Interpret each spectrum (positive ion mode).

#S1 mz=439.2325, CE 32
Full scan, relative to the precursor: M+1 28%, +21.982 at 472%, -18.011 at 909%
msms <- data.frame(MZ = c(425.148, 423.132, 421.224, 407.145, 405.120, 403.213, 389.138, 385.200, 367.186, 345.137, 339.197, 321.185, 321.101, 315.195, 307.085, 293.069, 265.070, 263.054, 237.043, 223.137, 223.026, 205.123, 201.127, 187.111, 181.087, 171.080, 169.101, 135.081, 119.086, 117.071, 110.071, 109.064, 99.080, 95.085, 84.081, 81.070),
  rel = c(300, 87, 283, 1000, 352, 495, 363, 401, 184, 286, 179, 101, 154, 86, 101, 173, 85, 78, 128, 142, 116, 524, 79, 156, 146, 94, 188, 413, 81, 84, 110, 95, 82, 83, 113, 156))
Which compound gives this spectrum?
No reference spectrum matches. No formula scored well. Mass differences fit 2 H2O to 403.213. Small ions: 169.101 C13H13+, 135.081 C9H11O+, 119.086 C9H11+, 110.071 C5H8N3+, 95.085 C7H11+, 84.081 C5H10N+, 81.070 C6H9+. RT = 603 s

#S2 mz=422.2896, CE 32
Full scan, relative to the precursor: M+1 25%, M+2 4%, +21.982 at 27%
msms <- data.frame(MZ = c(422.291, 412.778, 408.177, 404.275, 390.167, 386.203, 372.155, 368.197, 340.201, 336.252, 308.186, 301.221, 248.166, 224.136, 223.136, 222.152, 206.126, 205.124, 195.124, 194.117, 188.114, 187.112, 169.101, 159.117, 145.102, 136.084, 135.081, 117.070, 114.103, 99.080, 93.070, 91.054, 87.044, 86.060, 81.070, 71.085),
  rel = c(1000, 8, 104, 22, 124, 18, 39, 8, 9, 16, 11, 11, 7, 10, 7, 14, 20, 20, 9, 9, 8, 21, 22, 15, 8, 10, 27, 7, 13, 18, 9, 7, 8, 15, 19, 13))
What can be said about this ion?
Best ion formula, uncertain: C24H40NO5+. A better scan would help confirm this. RT = 604 s

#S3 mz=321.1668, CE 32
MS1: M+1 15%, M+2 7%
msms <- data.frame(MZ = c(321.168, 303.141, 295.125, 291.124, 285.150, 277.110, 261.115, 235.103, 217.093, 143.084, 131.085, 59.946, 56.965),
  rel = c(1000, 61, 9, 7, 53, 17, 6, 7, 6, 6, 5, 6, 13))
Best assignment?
Best ion formula, uncertain: C16H26NaO5+. A better scan would help confirm this. RT = 604 s

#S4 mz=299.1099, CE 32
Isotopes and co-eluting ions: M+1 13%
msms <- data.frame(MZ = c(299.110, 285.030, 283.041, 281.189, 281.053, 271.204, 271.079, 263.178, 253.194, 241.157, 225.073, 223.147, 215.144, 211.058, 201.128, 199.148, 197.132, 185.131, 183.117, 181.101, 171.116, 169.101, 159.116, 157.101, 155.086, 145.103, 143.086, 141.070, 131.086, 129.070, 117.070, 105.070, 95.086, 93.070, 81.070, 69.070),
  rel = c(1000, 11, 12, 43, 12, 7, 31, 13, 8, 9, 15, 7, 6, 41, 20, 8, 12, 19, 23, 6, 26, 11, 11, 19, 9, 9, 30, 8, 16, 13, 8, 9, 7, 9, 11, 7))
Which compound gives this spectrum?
Ion formula C12H20NaO7+; adduct and structure open. A better scan would help confirm this. RT = 602 s

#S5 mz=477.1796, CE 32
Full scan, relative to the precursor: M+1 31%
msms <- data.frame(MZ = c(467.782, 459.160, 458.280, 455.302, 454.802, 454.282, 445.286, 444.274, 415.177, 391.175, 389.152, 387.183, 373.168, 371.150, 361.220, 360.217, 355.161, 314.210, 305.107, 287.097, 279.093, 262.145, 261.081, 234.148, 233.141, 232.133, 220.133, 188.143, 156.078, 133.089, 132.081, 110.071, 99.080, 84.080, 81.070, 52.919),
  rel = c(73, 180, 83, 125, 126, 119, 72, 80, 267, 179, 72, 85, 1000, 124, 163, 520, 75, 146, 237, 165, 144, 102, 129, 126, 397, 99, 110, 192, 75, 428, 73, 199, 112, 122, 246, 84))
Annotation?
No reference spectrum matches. Tentative formulas, best first: C18H35N2NaO7PS+ (79% of fragment height). Small ions: 132.081 C9H10N+, 110.071 C5H8N3+, 84.080 C5H10N+, 81.070 C6H9+. RT = 603 s

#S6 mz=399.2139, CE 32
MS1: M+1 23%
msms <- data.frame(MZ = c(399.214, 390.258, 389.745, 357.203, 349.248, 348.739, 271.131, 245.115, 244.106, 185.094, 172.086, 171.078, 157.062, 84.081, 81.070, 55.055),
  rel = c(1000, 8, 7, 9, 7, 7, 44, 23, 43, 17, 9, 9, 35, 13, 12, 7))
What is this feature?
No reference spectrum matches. No formula scored well. Mass differences fit C2H2O to 357.203. Small ions: 84.081 C5H10N+, 81.070 C6H9+, 55.055 C4H7+. RT = 603 s

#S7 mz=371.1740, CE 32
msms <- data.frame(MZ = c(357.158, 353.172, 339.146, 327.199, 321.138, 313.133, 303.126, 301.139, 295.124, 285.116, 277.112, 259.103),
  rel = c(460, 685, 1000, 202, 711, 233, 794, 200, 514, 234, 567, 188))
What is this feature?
Reads as metal adduct ion. The spectrum may be mixed. RT = 606 s

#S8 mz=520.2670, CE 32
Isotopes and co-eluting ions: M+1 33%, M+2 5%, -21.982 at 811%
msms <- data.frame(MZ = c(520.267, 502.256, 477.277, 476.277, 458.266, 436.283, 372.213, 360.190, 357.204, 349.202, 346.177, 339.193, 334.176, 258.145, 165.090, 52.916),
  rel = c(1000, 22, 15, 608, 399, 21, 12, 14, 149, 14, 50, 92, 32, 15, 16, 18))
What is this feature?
C29H39NNaO6+; most likely C29H39NO6 as [M+Na]+. No structure assigned. RT = 604 s

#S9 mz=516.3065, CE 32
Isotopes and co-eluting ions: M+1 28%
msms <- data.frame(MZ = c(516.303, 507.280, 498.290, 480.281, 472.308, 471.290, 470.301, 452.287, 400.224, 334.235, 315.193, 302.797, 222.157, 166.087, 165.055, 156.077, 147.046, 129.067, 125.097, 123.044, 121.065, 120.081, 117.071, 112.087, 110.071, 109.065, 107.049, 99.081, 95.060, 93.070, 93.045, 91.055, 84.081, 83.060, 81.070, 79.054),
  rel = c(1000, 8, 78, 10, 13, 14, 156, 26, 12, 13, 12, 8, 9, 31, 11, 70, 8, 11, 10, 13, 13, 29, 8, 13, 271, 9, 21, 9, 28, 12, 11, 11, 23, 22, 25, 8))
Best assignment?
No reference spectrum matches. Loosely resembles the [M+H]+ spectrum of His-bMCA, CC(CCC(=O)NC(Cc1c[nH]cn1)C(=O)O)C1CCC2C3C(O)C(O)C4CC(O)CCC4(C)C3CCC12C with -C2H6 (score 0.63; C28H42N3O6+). Tentative formulas, best first: C28H42N3O6+ (86% of fragment height). If right, neutral C28H41N3O6, [M+H]+. Mass differences fit CH2O2 to 470.301. Small ions: 166.087 C9H12NO2+, 156.077 C6H10N3O2+, 120.081 C8H10N+, 110.071 C5H8N3+, 95.060 C5H7N2+, 84.081 C5H10N+, 83.060 C4H7N2+, 81.070 C6H9+. RT = 607 s

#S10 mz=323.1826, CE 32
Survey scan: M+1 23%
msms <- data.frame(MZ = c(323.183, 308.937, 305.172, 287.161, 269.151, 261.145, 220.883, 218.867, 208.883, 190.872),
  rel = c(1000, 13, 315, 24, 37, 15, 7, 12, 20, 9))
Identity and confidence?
Best ion formula, uncertain: C16H28NaO5+. RT = 603 s.
Ranked candidates for C16H28O5 [M+Na]+: Tetranor-PGF1alpha, CCCCCC(O)C=CC1C(O)CC(O)C1CCC(=O)O, p=0.38; none of these, p=0.62

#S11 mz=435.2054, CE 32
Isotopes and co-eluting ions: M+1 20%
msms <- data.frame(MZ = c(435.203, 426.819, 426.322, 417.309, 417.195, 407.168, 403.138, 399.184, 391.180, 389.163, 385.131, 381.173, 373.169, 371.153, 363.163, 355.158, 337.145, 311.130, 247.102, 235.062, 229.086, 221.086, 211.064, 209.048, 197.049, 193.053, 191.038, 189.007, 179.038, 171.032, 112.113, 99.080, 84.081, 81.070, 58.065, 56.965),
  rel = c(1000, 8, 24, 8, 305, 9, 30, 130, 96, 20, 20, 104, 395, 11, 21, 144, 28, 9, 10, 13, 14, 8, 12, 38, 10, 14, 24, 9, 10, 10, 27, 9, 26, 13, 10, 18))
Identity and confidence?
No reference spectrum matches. No formula scored well. Mass differences fit H2O to 417.195, 2 H2O to 399.184, 3 H2O to 381.173. Small ions: 112.113 C7H14N+, 84.081 C5H10N+. RT = 607 s

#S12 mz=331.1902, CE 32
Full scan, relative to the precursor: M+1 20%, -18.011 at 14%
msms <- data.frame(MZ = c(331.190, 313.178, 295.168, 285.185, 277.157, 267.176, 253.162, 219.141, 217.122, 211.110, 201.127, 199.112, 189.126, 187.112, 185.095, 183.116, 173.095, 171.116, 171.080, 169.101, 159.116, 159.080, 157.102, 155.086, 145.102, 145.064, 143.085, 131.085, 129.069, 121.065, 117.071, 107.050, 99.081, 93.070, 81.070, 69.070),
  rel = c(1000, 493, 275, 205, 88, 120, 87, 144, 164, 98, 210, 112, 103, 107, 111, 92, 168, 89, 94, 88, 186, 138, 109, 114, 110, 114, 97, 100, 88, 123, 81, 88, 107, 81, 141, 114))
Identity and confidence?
Ion formula C20H27O4+; adduct and structure open. RT = 608 s

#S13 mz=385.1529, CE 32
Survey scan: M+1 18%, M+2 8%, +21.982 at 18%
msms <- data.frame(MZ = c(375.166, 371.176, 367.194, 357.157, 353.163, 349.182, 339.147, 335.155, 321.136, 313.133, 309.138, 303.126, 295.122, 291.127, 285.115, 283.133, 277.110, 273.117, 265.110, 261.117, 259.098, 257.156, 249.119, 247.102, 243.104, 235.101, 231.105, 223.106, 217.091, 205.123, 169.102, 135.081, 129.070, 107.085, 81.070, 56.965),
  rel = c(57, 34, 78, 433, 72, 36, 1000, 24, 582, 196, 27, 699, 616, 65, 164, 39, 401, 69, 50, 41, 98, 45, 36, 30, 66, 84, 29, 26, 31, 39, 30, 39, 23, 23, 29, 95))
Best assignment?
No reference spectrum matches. Tentative formulas, best first: C15H29O9S+ (76% of fragment height). Mass differences fit CO to 357.157, CH2O2 to 339.147, CH2O2 + H2O to 321.136. RT = 604 s

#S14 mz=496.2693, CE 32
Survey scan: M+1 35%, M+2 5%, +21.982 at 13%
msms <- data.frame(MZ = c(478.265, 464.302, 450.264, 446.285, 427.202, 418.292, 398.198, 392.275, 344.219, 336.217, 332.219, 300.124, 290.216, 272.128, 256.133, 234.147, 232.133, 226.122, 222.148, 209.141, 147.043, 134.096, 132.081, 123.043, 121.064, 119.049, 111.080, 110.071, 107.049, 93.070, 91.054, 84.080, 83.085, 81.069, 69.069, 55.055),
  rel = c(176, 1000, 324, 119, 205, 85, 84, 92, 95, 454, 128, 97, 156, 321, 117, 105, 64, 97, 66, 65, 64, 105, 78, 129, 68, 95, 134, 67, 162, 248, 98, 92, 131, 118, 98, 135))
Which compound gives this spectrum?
C29H38NO6+; most likely C29H37NO6 as [M+H]+. No structure assigned. A better scan would help confirm this. RT = 603 s

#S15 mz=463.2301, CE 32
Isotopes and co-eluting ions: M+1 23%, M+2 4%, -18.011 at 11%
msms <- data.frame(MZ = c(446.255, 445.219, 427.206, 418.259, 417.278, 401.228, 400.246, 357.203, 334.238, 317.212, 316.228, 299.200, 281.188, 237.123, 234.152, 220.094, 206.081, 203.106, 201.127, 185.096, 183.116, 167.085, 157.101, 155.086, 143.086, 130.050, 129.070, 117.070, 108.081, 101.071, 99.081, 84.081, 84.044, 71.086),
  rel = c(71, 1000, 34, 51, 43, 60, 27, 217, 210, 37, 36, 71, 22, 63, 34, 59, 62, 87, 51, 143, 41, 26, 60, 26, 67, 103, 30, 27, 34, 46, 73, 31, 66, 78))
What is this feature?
C23H36NaO8+; most likely C23H36O8 as [M+Na]+. No structure assigned. RT = 608 s

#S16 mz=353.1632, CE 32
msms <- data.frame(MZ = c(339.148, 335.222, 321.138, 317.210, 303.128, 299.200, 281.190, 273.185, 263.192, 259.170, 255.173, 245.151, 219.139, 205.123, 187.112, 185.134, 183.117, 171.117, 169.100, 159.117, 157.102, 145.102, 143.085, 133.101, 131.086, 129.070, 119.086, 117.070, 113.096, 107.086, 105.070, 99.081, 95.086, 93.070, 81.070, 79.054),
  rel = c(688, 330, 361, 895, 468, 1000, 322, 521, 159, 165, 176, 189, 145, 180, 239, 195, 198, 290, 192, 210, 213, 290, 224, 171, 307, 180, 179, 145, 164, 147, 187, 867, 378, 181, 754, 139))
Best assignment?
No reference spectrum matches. No formula scored well. Mass differences fit CH4O to 321.138. Small ions: 171.117 C13H15+, 157.102 C12H13+, 145.102 C11H13+, 143.085 C11H11+, 131.086 C10H11+, 99.081 C6H11O+, 95.086 C7H11+, 81.070 C6H9+. The spectrum may be mixed. RT = 606 s

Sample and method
Organism: Homo sapiens
MS platform: Thermo Q Exactive HF-X Orbitrap
Preparation in this study: Seminal plasma (50 µL) extracted with methanol containing tryptophan-d5, dried, reconstituted in water-methanol; reversed-phase UPLC HSS T3 C18, Q Exactive HF-X Orbitrap.
Material: seminal plasma
Birth outcome: Not-live birth
Clinical group: low semen quality
Sample: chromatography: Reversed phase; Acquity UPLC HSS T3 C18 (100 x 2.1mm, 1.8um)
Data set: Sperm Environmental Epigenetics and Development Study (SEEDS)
